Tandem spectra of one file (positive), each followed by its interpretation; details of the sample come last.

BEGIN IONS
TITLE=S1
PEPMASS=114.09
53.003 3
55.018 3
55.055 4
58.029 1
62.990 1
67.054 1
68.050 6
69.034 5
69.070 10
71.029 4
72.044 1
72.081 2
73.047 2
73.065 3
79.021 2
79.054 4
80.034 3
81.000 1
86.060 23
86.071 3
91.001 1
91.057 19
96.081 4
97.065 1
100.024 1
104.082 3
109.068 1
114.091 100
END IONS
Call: Low-mass fragments fit 86.060 C4H8NO+, 69.070 C5H9+, 68.050 C4H6N+. RT = 14.7 min

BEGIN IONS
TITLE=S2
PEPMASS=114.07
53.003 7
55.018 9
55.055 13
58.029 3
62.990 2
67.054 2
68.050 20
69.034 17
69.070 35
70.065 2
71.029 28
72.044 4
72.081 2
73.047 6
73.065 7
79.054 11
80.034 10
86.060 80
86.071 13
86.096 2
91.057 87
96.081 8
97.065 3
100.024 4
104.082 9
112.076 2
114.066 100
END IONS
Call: Unassigned. RT = 14.7 min

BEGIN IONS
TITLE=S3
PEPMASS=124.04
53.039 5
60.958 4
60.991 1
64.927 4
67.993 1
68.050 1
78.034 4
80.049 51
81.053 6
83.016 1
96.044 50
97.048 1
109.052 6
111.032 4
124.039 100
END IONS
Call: Low-mass fragments fit 96.044 C5H6NO+, 80.049 C5H6N+, 53.039 C4H5+. RT = 14.7 min

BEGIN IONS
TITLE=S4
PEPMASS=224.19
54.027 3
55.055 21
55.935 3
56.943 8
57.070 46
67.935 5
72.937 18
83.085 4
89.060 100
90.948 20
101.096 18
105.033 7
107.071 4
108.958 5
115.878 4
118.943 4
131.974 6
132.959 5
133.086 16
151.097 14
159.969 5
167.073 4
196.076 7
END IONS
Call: No annotation. RT = 14.8 min

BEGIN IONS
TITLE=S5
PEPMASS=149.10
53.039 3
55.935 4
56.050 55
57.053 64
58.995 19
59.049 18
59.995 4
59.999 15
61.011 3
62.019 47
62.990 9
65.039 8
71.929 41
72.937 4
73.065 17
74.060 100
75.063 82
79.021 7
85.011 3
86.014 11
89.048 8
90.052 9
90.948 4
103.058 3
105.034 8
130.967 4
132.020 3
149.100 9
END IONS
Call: Low-mass fragments fit 73.065 C4H9O+, 59.049 C3H7O+. RT = 14.8 min

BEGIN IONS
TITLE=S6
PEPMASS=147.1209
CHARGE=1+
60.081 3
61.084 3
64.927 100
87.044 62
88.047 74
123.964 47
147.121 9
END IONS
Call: Ion formula probably C7H16NO2+. The selected precursor is its M+1 isotope peak. RT = 14.9 min

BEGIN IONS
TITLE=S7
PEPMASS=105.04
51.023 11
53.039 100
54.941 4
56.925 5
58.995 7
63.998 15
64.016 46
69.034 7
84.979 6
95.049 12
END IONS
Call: No confident match or formula. RT = 14.9 min

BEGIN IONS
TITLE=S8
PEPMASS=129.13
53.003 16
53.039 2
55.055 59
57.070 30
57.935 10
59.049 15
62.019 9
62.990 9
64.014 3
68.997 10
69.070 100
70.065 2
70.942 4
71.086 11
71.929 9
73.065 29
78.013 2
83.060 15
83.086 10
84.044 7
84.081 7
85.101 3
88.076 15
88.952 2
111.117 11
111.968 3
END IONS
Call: Not annotated. RT = 14.9 min

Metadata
MS platform: Q Exactive
Run details: material: metabolite standard mixture 3 (sugars, organic acids, phosphates, nucleotides); method: MS/MS fragmentation, positive mode; run type: standard
Study: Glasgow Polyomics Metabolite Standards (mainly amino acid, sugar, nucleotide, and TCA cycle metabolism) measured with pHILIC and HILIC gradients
Keywords: Metabolite Standards, Reference Compounds, Amino acids, Sugars, TCA cycle intermediates, pHILIC
